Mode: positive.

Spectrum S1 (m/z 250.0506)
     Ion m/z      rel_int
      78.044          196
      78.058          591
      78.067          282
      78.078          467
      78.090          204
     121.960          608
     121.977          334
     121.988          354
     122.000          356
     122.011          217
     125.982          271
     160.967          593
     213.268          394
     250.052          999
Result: Likely inorganic or metal-containing ion. A better scan would help confirm this. Estimated probability 0.78. Eluted at 496 s.

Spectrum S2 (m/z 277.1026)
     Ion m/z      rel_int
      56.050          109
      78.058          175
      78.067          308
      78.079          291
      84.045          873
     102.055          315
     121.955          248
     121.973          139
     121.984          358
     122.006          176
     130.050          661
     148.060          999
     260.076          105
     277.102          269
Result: Tentatively .gamma.-Glutamyl-L-glutamic Acid, NC(CCC(=O)NC(CCC(=O)O)C(=O)O)C(=O)O (C10H16N2O7, [M+H]+). Class: Carboxylic acids and derivatives. Estimated probability 0.58. Eluted at 855 s.
Peak formulas, by exact mass: 56.050 = C3H6N+; 84.045 = C4H6NO+; 102.055 = C4H8NO2+; 130.050 = C5H8NO3+; 148.060 = C5H10NO4+; 277.102 = C10H17N2O7+ (precursor)
Chance of each structure for C10H16N2O7 [M+H]+: .gamma.-Glutamyl-L-glutamic Acid, NC(CCC(=O)NC(CCC(=O)O)C(=O)O)C(=O)O 58%; Glu-glu, NC(CCC(=O)O)C(=O)NC(CCC(=O)O)C(=O)O 16%; not listed 26%

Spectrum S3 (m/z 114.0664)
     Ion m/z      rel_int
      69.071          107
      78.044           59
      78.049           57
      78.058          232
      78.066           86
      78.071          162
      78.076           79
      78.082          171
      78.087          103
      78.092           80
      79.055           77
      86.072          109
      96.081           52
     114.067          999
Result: Ion formula probably C4H8N3O+. The call may need more than this one scan. Eluted at 658 s.

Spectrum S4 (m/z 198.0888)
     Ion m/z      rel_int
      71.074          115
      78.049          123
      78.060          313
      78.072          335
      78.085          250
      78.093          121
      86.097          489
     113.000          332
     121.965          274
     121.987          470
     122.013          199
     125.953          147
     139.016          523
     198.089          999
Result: Ion formula probably C6H17NO4P+. The call may need more than this one scan. Eluted at 557 s.

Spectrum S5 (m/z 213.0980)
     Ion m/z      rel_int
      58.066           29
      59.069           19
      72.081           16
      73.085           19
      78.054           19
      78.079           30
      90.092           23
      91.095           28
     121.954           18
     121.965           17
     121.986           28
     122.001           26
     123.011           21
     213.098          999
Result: Ion formula C7H18NO4S+; adduct and structure open. What was isolated is the M+1 isotope of that ion. Eluted at 720 s.

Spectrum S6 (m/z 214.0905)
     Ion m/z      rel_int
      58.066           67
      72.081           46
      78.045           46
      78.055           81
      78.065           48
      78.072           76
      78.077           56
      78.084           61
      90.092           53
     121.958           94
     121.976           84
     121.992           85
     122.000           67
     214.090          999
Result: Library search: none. No formula scored well. Low-mass fragments fit 90.092 C4H12NO+, 78.055 C2H8NO2+, 72.081 C4H10N+, 58.066 C3H8N+. Eluted at 1047 s.

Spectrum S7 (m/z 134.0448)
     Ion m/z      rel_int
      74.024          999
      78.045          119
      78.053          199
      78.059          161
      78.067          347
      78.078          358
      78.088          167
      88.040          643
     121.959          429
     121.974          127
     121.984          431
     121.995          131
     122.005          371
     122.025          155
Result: Tentatively Aspartic acid, NC(CC(=O)O)C(=O)O or a related isomer (C4H7NO4, [M+H]+). Some main peaks are unassigned, so the spectrum may be mixed. Eluted at 725 s.

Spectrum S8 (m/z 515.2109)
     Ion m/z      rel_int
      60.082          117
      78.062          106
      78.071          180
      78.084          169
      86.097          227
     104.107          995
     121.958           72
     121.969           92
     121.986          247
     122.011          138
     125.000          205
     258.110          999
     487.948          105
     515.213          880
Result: Ion formula C16H41N2O12P2+; adduct and structure open. Class: Glycerophospholipids. Estimated probability 0.96. Eluted at 659 s.
Peak formulas, by exact mass: 60.082 = C3H10N+; 86.097 = C5H12N+; 104.107 = C5H14NO+; 515.213 = C16H41N2O12P2+ (precursor)

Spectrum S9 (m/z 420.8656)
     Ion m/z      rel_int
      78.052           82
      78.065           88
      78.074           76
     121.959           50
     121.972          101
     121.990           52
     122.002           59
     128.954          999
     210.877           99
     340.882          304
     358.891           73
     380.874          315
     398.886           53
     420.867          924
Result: Likely inorganic or metal-containing ion. Estimated probability 0.80. Eluted at 1488 s.

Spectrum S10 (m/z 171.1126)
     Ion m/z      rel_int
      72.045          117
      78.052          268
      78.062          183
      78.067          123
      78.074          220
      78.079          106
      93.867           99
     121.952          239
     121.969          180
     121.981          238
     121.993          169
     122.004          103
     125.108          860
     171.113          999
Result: C8H15N2O2+; most likely C8H14N2O2 as [M+H]+. No structure assigned. Eluted at 1372 s.

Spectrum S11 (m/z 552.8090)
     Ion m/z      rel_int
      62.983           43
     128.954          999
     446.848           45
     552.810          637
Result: Likely inorganic or metal-containing ion. Estimated probability 0.80. Eluted at 1486 s.

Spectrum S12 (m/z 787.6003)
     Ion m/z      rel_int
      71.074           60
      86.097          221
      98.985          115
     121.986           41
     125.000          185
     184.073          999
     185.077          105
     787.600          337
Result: Ion formula probably C44H85NO8P+. What was isolated is the M+1 isotope of that ion. Estimated probability 0.53. Eluted at 460 s.

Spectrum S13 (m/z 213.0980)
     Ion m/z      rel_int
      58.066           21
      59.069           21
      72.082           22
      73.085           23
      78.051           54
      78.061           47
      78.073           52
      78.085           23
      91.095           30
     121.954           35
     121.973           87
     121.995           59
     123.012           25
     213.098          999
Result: Ion formula C7H18NO4S+; adduct and structure open. What was isolated is the M+1 isotope of that ion. Eluted at 1259 s.

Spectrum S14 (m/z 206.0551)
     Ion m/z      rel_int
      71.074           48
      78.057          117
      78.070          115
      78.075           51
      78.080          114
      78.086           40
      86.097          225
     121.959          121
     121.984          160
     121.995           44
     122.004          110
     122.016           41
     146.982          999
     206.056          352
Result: Tentatively Phosphocholine, C[N+](C)(C)CCOP(=O)([O-])O (C5H14NO4P, [M+Na]+). A better scan would help confirm this. Estimated probability 0.60. Eluted at 715 s.
Peak formulas, by exact mass: 86.097 = C5H12N+; 146.982 = C2H5NaO4P+ loss of C3H9N; 206.056 = C5H14NNaO4P+ (precursor)
Chance of each structure for C5H14NO4P [M+Na]+: Phosphocholine, C[N+](C)(C)CCOP(=O)([O-])O 60%; not listed 40%

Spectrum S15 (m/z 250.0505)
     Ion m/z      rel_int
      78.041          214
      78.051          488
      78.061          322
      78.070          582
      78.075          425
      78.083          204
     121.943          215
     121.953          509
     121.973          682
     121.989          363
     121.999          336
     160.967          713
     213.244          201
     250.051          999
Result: Ion formula probably C7H17KNO4S+. Another ion of the same compound would help confirm this. Eluted at 1177 s.

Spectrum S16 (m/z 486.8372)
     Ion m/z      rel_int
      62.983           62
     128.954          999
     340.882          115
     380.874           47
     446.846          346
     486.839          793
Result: Likely inorganic or metal-containing ion. Estimated probability 0.80. Eluted at 1484 s.

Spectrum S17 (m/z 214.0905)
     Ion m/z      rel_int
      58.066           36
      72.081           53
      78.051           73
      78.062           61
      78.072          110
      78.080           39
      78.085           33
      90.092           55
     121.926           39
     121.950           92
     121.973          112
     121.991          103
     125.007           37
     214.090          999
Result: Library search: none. No formula scored well. Low-mass fragments fit 90.092 C4H12NO+, 72.081 C4H10N+, 58.066 C3H8N+. Eluted at 1278 s.

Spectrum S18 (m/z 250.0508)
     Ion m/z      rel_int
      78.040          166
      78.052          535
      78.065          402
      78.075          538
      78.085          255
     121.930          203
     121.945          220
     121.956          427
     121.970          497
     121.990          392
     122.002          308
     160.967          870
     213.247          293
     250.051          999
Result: Likely inorganic or metal-containing ion. A better scan would help confirm this. Estimated probability 0.78. Eluted at 1532 s.

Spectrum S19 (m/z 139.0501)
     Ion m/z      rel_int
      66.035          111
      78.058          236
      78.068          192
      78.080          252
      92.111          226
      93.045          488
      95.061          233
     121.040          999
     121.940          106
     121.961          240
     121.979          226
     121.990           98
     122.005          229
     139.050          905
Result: C6H7N2O2+; most likely C6H6N2O2 as [M+H]+. No structure assigned. Estimated probability 0.84. Eluted at 494 s.
Peak formulas, by exact mass: 66.035 = C4H4N+ loss of C2H3NO2; 93.045 = C5H5N2+ loss of CH2O2; 95.061 = C5H7N2+ loss of CO2; 121.040 = C6H5N2O+ loss of H2O; 139.050 = C6H7N2O2+ (precursor)
Chance of each structure for C6H6N2O2 [M+H]+: Urocanic acid, O=C(O)C=Cc1cnc[nH]1 34%; 2-aminonicotinic acid, Nc1ncccc1C(=O)O 4%; not listed 62%

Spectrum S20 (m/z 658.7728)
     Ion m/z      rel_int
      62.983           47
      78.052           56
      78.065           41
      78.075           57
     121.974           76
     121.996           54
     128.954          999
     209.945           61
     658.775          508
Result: Likely inorganic or metal-containing ion. Estimated probability 0.80. Eluted at 1491 s.

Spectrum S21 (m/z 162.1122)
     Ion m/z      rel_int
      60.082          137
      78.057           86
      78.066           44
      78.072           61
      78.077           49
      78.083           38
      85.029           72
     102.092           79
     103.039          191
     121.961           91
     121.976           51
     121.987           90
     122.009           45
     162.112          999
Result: Ion formula C7H16NO3+; adduct and structure open. Eluted at 579 s.

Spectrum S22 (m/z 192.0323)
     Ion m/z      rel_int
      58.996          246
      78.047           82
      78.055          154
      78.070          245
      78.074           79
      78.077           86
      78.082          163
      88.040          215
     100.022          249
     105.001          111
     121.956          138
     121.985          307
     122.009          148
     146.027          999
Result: C6H10NO4S+; most likely C6H9NO4S as [M+H]+. No structure assigned. Class: Carboxylic acids and derivatives. A better scan would help confirm this. Estimated probability 0.88. Eluted at 748 s.
Peak formulas, by exact mass: 58.996 = C2H3S+; 78.055 = C2H8NO2+; 88.040 = C3H6NO2+; 100.022 = C4H6NS+ loss of C2H4O4; 105.001 = C3H5O2S+ loss of C3H5NO2; 146.027 = C5H8NO2S+ loss of CH2O2
Chance of each structure for C6H9NO4S [M+H]+: 2-methyl-1,3-thiazolidine-2,4-dicarboxylic acid, CC1(C(=O)O)NC(C(=O)O)CS1 28%; 2-(carboxymethyl)-1,3-thiazolidine-4-carboxylic acid, O=C(O)CC1NC(C(=O)O)CS1 9%; thiomorpholine-3,5-dicarboxylic acid, O=C(O)C1CSCC(C(=O)O)N1 5%; not listed 58%

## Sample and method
Organism: Mus musculus
Mass spectrometer: Thermo Q Exactive HF hybrid Orbitrap
This injection: material: cultured cells; treatment: vehicle (control); vehicle: Vehicle; chromatography: HILIC; SeQuant ZIC- pHILIC (150 x 2.1mm, 5um)
Project: Targeting Pancreatic Cancer Metabolic Dependencies through Glutamine Antagonism.
